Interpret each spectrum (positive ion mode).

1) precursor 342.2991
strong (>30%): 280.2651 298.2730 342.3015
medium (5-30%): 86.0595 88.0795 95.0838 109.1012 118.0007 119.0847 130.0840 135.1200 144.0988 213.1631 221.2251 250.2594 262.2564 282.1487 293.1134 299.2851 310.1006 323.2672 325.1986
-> The ion is C20H40NO3+. This scan alone may not settle the call. Elutes at 417 s.

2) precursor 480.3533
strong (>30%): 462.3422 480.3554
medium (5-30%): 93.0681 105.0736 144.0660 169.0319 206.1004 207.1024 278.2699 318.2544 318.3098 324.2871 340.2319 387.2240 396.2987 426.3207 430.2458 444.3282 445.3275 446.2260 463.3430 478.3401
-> Ion formula probably C24H50NO8+. Elutes at 380 s.

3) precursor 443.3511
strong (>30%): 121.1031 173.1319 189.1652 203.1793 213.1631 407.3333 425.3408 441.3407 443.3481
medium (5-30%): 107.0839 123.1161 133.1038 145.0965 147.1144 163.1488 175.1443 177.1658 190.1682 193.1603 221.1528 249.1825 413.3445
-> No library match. No formula scored well. Neutral losses: H2O to 425.3408. Small ions: 173.1319 C13H17+, 145.0965 C6H13N2O2+, 123.1161 C9H15+. Elutes at 398 s.

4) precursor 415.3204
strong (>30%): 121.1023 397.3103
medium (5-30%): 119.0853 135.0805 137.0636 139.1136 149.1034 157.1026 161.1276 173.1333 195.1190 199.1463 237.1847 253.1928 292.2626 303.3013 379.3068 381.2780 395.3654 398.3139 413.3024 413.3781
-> The ion is C27H43O3+. Elutes at 381 s.

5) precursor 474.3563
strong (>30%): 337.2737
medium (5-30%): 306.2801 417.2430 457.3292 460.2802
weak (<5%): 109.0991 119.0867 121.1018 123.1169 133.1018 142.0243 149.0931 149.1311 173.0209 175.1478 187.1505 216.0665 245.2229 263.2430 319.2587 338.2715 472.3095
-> The ion is C29H48NO4+. This scan alone may not settle the call. Confidence 0.91. Elutes at 431 s.
Peak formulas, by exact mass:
  123.1169 C9H15+
  306.2801 C20H36NO+
  337.2737 C21H37O3+

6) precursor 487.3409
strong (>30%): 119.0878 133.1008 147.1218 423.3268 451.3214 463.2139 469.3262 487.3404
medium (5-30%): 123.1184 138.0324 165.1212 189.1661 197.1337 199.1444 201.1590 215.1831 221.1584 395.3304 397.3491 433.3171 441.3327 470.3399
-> The ion is C30H47O5+. Elutes at 373 s.

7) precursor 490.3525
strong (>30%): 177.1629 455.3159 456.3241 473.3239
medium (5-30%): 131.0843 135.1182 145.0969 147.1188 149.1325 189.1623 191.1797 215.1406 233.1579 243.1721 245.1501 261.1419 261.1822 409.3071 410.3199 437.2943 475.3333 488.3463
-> The ion is C29H48NO5+. Elutes at 401 s.

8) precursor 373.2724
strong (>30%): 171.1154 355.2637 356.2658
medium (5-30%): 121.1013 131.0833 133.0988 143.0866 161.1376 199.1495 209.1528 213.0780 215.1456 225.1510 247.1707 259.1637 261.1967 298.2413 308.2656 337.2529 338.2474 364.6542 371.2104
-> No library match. No formula scored well. Neutral losses: C2H5NO2 to 298.2413. Small ions: 121.1013 C9H13+. Elutes at 385 s.

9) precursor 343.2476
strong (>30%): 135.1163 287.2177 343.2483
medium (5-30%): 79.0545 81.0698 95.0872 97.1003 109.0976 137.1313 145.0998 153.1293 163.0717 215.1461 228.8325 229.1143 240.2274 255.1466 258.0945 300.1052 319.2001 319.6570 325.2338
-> Ion formula probably C19H35O5+. Elutes at 380 s.

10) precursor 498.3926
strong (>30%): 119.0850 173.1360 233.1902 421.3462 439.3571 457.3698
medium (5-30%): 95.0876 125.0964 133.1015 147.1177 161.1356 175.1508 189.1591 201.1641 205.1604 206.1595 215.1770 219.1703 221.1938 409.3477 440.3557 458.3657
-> Ion formula probably C32H52NO3+. Another ion of the same compound would help confirm this. Elutes at 384 s.

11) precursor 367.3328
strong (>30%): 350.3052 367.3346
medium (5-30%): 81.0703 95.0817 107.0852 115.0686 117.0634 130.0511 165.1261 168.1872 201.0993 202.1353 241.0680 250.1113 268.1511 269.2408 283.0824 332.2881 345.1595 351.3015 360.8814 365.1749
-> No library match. Candidate ion formulas, none certain: C22H43N2O2+ (35% of fragment height). Small ions: 107.0852 C8H11+, 81.0703 C6H9+. Elutes at 395 s.

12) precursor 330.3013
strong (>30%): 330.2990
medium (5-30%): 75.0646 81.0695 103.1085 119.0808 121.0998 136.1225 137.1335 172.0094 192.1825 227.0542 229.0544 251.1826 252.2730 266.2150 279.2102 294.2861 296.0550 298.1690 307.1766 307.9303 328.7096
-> Ion formula probably C19H40NO3+. This scan alone may not settle the call. Elutes at 429 s.

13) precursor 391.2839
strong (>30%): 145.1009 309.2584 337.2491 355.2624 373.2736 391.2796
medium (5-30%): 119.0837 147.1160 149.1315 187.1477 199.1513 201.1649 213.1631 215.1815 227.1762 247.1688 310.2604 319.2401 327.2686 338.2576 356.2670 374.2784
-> Tentatively 12-Ketolithocholic acid, CC(CCC(=O)O)C1CCC2C3CCC4CC(O)CCC4(C)C3CC(=O)C12C (C24H38O4, [M+H]+). Confidence 0.51. Elutes at 373 s.
Possible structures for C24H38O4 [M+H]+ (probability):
  12-Ketolithocholic acid, CC(CCC(=O)O)C1CCC2C3CCC4CC(O)CCC4(C)C3CC(=O)C12C: 0.51
  CC(CCC(=O)O)C1CCC2C3CCC4CCCCC4(C)C3C(=O)C(O)C12C: 0.07
  3beta-Hydroxy-11-oxo-5beta-cholan-24-oic Acid, CC(CCC(=O)O)C1CCC2C3CCC4CC(O)CCC4(C)C3C(=O)CC12C: 0.04
  3a,7k-chenodeoxy-cholic-acid, CC(CCC(=O)O)C1CCC2C3C(=O)CC4CC(O)CCC4(C)C3CCC12C: 0.04
  7beta-Hydroxy-12-oxo-5beta-cholan-24-oic Acid, CC(CCC(=O)O)C1CCC2C3C(O)CC4CCCCC4(C)C3CC(=O)C12C: 0.04
  something else: 0.30
Peak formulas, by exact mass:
  145.1009 C11H13+
  147.1160 C11H15+
  149.1315 C11H17+
  187.1477 C14H19+
  213.1631 C16H21+
  247.1688 C16H23O2+
  309.2584 C23H33+ loss of CH6O4
  327.2686 C23H35O+ loss of CH2O2 + H2O
  355.2624 C24H35O2+ loss of 2 H2O
  373.2736 C24H37O3+ loss of H2O
  391.2796 C24H39O4+ precursor

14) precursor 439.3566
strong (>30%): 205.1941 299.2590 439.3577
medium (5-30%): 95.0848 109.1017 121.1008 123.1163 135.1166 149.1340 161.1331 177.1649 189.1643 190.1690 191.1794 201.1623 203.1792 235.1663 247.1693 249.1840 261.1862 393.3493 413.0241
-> The ion is C30H47O2+. Confidence 1.00. Elutes at 409 s.
Possible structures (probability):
  Oleanolic acid, CC1(C)CCC2(C(=O)O)CCC3(C)C(=CCC4C5(C)CCC(O)C(C)(C)C5CCC43C)C2C1 as [M+H-H2O]+: 0.10
  CC1(C)CCC2(C(=O)O)CCC3(C)C(=CCC4C5(C)CC=CC(C)(C)C5CCC43C)C2C1 as [M+H]+: 0.07
  Ursolic acid, CC1CCC2(C(=O)O)CCC3(C)C(=CCC4C5(C)CCC(O)C(C)(C)C5CCC43C)C2C1C as [M+H-H2O]+: 0.06
  Ursolic acid (Malol), CC1CC(C(=O)O)C2CCC3(C)C(=CCC4C5(C)CCC(O)C(C)(C)C5CCC43C)C2C1C as [M+H-H2O]+: 0.04
  Dulcioic acid, CC1C(C(=O)O)CCC2(C)CCC3(C)C(=CCC4C5(C)CCC(O)C(C)(C)C5CCC43C)C12 as [M+H-H2O]+: 0.03
  something else: 0.70
Peak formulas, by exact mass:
  95.0848 C7H11+
  109.1017 C8H13+
  121.1008 C9H13+
  123.1163 C9H15+
  135.1166 C10H15+
  161.1331 C12H17+
  189.1643 C14H21+
  191.1794 C14H23+
  203.1792 C15H23+
  205.1941 C15H25+
  247.1693 C16H23O2+
  249.1840 C16H25O2+
  439.3577 C30H47O2+ precursor

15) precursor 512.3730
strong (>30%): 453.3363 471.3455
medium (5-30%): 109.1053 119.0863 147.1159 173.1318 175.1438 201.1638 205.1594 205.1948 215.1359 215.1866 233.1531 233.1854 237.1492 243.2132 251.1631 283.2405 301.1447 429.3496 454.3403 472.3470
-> Ion formula probably C32H50NO4+. Confidence 0.74. Elutes at 378 s.
Peak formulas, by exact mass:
  119.0863 C9H11+
  147.1159 C11H15+
  173.1318 C13H17+
  201.1638 C15H21+
  205.1594 C14H21O+
  205.1948 C15H25+
  233.1531 C15H21O2+
  237.1492 C14H21O3+
  453.3363 C30H45O3+ loss of C2H5NO
  471.3455 C30H47O4+ loss of C2H3N

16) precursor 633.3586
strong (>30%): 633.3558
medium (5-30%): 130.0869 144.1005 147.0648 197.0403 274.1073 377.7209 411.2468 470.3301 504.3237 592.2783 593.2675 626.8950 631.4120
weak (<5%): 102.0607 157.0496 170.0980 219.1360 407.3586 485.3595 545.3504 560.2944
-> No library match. No formula scored well. Small ions: 157.0496 C7H9O4+. Elutes at 399 s.

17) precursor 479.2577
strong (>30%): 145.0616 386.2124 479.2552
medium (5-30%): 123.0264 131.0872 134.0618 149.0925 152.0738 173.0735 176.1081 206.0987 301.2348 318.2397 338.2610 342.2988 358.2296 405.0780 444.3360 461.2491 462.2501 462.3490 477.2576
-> Ion formula probably C25H39N2O5S+. This scan alone may not settle the call. Elutes at 379 s.

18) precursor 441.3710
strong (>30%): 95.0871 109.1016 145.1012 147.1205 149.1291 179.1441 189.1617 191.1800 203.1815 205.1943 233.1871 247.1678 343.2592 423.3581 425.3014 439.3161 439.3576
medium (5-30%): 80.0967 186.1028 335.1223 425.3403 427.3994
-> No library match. No formula scored well. Small ions: 145.1012 C11H13+, 109.1016 C8H13+. Elutes at 371 s.

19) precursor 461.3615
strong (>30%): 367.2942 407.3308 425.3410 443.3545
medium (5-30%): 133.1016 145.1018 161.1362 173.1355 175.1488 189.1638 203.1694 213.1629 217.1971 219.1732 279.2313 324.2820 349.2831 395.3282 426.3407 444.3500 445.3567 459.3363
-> Ion formula probably C29H49O4+. This scan alone may not settle the call. Elutes at 400 s.

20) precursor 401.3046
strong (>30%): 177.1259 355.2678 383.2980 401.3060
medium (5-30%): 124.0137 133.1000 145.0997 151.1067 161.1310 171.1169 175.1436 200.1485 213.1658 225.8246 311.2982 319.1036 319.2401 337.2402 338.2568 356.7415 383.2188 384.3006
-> Ion formula probably C26H41O3+. Elutes at 392 s.

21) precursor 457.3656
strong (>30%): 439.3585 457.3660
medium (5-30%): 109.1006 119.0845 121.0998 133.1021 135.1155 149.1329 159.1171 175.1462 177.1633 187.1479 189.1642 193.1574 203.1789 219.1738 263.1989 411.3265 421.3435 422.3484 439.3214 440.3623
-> Ion formula probably C30H49O3+. Confidence 0.82. Elutes at 429 s.
Peak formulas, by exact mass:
  109.1006 C8H13+
  119.0845 C9H11+
  133.1021 C10H13+
  149.1329 C11H17+
  159.1171 C12H15+
  177.1633 C13H21+
  187.1479 C14H19+
  189.1642 C14H21+
  203.1789 C15H23+
  219.1738 C15H23O+
  411.3265 C28H43O2+ loss of C2H6O
  439.3585 C30H47O2+ loss of H2O
  457.3660 C30H49O3+ precursor

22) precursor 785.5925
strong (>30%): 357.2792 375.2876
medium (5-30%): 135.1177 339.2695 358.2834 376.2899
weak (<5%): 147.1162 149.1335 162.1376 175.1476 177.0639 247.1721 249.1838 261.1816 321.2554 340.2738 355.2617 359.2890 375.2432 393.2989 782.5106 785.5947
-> The ion is C48H81O8+. Elutes at 370 s.

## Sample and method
Organism or sample type: Mus musculus
Acquired on: maXis
Project: CalTech murine model autism study
Accession: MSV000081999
